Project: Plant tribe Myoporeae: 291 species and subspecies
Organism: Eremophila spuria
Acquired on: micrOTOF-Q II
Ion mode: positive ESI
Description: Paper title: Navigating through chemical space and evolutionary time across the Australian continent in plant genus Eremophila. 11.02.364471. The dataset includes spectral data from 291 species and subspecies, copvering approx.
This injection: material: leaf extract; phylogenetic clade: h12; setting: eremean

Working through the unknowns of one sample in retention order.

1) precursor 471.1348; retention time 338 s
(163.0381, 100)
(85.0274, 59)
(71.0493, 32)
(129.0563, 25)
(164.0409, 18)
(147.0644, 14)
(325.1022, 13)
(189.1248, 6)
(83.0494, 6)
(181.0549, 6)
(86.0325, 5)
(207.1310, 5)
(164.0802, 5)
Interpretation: Reads as metal adduct ion. Estimated probability 0.58.

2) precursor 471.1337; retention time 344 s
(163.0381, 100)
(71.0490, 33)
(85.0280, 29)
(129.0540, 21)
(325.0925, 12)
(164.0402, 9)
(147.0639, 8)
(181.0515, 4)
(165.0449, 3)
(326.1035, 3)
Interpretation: Reads as metal adduct ion. Estimated probability 0.58.

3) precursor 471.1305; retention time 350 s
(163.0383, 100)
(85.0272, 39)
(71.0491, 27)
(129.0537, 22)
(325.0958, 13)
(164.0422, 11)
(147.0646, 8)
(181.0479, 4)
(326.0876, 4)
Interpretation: Reads as metal adduct ion. Estimated probability 0.58.

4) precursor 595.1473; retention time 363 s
(287.0533, 100) C15H11O6+
(85.0275, 15) C4H5O2+
(288.0600, 14)
(129.0548, 7) C6H9O3+
(71.0501, 4)
(147.0618, 3)
(449.1075, 3)
Interpretation: C30H27O13+; most likely C30H26O13 as [M+H]+. No structure assigned. Class: Flavonoids. Estimated probability 0.71.
Possible structures for C30H26O13 [M+H]+ (probability): Tiliroside, O=C(C=Cc1ccc(O)cc1)OCC1OC(Oc2c(-c3ccc(O)cc3)oc3cc(O)cc(O)c3c2=O)C(O)C(O)C1O: 0.10; buddlenoid A, O=C(C=Cc1ccc(O)cc1)OCC1OC(Oc2cc(O)c3c(=O)c(O)c(-c4ccc(O)cc4)oc3c2)C(O)C(O)C1O: 0.05; O=C(C=Cc1ccc(O)cc1)OCC1OC(Oc2cc3c(O)cc(=O)cc-3oc2-c2ccc(O)c(O)c2)C(O)C(O)C1O: 0.04; 7-O-(4-Hydroxycinnamoyl) astragalin, O=C(C=Cc1ccc(O)cc1)Oc1cc(O)c2c(=O)c(OC3OC(CO)C(O)C(O)C3O)c(-c3ccc(O)cc3)oc2c1: 0.03; not listed: 0.78

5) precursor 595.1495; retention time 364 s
(287.0540, 100) C15H11O6+
(288.0585, 21)
(85.0275, 12) C4H5O2+
(147.0645, 5) C6H11O4+
(71.0486, 4) C4H7O+
(129.0540, 4) C6H9O3+
Interpretation: Tentatively Tiliroside, O=C(C=Cc1ccc(O)cc1)OCC1OC(Oc2c(-c3ccc(O)cc3)oc3cc(O)cc(O)c3c2=O)C(O)C(O)C1O or a related isomer (C30H26O13, [M+H]+). Class: Flavonoids. Estimated probability 0.66.
Possible structures for C30H26O13 [M+H]+ (probability): Tiliroside, O=C(C=Cc1ccc(O)cc1)OCC1OC(Oc2c(-c3ccc(O)cc3)oc3cc(O)cc(O)c3c2=O)C(O)C(O)C1O: 0.38; not listed: 0.62

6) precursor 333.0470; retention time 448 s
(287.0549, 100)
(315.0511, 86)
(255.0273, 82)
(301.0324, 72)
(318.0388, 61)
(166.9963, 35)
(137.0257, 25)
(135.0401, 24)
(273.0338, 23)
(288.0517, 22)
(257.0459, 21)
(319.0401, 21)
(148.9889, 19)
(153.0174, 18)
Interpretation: Reads as metal adduct ion. Estimated probability 0.51.

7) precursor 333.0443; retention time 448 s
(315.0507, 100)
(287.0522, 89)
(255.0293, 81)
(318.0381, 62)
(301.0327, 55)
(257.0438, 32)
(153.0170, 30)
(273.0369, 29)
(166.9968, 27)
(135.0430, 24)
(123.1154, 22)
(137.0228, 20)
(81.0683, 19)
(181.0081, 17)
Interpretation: Reads as metal adduct ion. Estimated probability 0.51.

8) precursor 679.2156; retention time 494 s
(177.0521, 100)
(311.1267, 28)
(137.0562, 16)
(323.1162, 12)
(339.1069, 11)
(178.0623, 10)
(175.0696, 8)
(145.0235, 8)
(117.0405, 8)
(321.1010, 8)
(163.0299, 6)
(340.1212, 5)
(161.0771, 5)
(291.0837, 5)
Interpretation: Ion formula probably C32H39O16+. Much of the strong signal is not assigned to this ion.

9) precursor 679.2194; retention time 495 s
(177.0537, 100) C10H9O3+
(137.0566, 19)
(311.1177, 15)
(339.1058, 9) C16H19O8+
(321.0893, 9) C23H13O2+
(323.1346, 9) C13H23O9+
(178.0538, 8)
(311.1723, 6) C13H27O8+
(175.0787, 5)
(177.1062, 5)
(312.1245, 5)
(161.0568, 3)
(177.1455, 3)
(279.0806, 3)
Interpretation: Ion formula probably C32H39O16+. Estimated probability 0.78.

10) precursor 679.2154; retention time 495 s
(177.0526, 100) C10H9O3+
(311.1259, 19) C19H19O4+
(137.0590, 12) C8H9O2+
(339.1052, 9)
(312.1230, 9)
(323.1229, 8)
(178.0581, 8)
(175.0725, 6)
(321.0983, 6) C16H17O7+
(311.2267, 5)
(291.0942, 4) C8H19O11+
(324.1388, 4)
(90.0490, 4)
(195.0641, 4)
Interpretation: Ion formula probably C32H39O16+. Class: Cinnamic acids and derivatives. Estimated probability 0.78.

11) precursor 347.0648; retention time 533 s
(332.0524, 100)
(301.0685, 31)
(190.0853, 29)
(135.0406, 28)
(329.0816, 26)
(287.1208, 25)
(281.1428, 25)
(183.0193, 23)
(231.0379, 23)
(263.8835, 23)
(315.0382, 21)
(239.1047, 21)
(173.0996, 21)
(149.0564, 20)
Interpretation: Reads as metal adduct ion. A better scan would help confirm this. Estimated probability 0.68.

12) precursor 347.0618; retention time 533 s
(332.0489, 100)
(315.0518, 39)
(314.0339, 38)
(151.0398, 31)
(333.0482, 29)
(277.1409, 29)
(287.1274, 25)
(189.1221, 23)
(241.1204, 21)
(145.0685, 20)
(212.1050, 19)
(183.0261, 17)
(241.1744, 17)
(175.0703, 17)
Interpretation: Reads as metal adduct ion. A better scan would help confirm this. Estimated probability 0.60.

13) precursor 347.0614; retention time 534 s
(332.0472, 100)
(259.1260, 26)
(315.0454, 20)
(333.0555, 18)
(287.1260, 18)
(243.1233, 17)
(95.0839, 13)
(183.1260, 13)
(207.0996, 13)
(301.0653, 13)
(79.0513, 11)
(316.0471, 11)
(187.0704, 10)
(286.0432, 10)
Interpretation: Reads as metal adduct ion. A better scan would help confirm this. Estimated probability 0.56.

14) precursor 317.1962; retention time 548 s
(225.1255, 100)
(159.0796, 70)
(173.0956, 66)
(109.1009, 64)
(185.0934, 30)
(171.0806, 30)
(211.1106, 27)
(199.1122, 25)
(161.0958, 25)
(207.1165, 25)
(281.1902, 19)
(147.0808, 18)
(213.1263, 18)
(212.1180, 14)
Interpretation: Reads as calcium adduct ion (CaC13H31N3O3+). Estimated probability 0.56.

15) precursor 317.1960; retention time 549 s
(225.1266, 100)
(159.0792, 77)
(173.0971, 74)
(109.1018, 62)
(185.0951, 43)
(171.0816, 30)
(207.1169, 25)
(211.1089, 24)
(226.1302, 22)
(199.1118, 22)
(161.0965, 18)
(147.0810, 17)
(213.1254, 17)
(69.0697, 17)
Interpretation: Reads as calcium adduct ion (CaC13H31N3O3+). Estimated probability 0.56.

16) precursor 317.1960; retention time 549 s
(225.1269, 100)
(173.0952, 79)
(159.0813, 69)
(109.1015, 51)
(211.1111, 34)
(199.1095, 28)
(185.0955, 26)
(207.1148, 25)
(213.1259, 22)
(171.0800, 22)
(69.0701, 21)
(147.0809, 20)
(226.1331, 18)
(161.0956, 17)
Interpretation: Reads as calcium adduct ion (CaC13H31N3O3+). Estimated probability 0.56.

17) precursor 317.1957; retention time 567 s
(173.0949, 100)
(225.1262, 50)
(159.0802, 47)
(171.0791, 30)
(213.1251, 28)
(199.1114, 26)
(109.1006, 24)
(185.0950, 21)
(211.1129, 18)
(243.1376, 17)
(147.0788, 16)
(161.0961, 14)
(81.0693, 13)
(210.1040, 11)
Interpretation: Reads as calcium adduct ion (CaC15H33O4+). Estimated probability 0.57.

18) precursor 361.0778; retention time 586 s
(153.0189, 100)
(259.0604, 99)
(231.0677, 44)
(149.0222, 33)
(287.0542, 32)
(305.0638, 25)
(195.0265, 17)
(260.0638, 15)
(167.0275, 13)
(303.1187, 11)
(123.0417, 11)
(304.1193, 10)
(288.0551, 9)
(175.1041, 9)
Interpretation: Reads as metal adduct ion. Estimated probability 0.50.

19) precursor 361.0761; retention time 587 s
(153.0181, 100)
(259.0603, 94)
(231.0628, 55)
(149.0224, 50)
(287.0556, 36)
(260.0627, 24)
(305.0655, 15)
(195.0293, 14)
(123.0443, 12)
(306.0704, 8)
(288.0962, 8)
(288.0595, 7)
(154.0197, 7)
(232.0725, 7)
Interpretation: Reads as metal adduct ion. Estimated probability 0.50.

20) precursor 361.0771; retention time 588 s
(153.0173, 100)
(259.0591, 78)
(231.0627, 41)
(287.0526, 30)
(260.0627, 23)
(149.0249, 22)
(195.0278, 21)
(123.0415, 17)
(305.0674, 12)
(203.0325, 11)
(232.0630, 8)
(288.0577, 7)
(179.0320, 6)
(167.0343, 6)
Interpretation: Reads as metal adduct ion. Estimated probability 0.50.

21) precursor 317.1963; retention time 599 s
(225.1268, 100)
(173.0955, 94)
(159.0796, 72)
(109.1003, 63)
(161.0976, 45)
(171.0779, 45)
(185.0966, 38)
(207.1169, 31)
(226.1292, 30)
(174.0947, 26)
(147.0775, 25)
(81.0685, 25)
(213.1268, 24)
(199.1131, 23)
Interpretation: Reads as calcium adduct ion (CaC13H31N3O3+). Estimated probability 0.56.

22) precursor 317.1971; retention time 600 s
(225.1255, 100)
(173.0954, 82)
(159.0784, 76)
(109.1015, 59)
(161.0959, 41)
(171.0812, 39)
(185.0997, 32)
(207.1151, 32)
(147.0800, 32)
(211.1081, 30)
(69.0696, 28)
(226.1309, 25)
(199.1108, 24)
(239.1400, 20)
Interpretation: Reads as calcium adduct ion (CaC13H31N3O3+). Estimated probability 0.56.

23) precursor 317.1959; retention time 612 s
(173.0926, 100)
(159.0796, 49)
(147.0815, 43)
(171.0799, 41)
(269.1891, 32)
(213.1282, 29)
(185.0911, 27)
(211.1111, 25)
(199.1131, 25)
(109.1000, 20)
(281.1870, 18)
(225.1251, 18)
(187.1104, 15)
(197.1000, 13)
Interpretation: Reads as calcium adduct ion (CaC14H30N4Na+). Estimated probability 0.55.

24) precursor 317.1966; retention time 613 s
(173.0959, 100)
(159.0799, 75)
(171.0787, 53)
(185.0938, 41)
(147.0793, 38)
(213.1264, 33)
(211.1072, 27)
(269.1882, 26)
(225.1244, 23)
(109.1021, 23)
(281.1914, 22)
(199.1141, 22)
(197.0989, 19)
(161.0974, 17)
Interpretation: Reads as calcium adduct ion (CaC14H30N4Na+). Estimated probability 0.55.

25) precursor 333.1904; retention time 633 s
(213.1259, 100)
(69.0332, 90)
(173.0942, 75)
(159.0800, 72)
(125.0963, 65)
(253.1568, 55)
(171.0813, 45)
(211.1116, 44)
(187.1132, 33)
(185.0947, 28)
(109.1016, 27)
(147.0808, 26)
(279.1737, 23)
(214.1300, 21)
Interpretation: Reads as calcium adduct ion (CaC15H33O5+). Estimated probability 0.52.

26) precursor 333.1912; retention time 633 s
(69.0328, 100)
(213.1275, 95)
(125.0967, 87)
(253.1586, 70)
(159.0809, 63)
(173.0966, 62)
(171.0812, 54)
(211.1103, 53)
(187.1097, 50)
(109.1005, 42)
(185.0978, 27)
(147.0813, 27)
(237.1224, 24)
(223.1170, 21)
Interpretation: Reads as calcium adduct ion (CaC15H33O5+). Estimated probability 0.52.

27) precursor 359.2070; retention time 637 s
(225.1263, 100) C16H17O+ loss of C2H14O6
(281.1878, 59)
(185.0962, 50) C13H13O+ loss of C5H18O6
(159.0826, 43)
(243.1393, 40) C16H19O2+ loss of C2H12O5
(173.0940, 38) C12H13O+ loss of C6H18O6
(109.0996, 32) C8H13+
(147.0805, 26) C10H11O+
(213.1241, 25)
(171.0801, 25) C12H11O+ loss of C6H20O6
(226.1319, 22)
(241.1624, 20)
(201.1273, 19)
(199.1118, 18)
Interpretation: Ion formula probably C18H31O7+. This spectrum alone may not be enough to confirm it. Estimated probability 0.57.

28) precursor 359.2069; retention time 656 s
(225.1255, 100) C16H17O+ loss of C2H14O6
(173.0959, 46) C12H13O+ loss of C6H18O6
(243.1374, 30) C16H19O2+ loss of C2H12O5
(281.1883, 28)
(159.0804, 25) C11H11O+
(226.1304, 25)
(185.0957, 22) C13H13O+ loss of C5H18O6
(109.1011, 22) C8H13+
(171.0803, 19) C12H11O+ loss of C6H20O6
(199.1116, 18)
(211.1123, 18) C15H15O+ loss of C3H16O6
(207.1153, 17)
(147.0792, 16) C10H11O+
(213.1287, 13) C15H17O+ loss of C3H14O6
Interpretation: Ion formula probably C18H31O7+. This spectrum alone may not be enough to confirm it. Estimated probability 0.55.

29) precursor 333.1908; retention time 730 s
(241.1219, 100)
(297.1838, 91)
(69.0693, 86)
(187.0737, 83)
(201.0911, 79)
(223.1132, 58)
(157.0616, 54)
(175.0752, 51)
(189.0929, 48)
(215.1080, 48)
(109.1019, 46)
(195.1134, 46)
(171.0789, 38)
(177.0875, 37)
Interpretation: Reads as calcium adduct ion (CaC15H33O5+). Estimated probability 0.62.
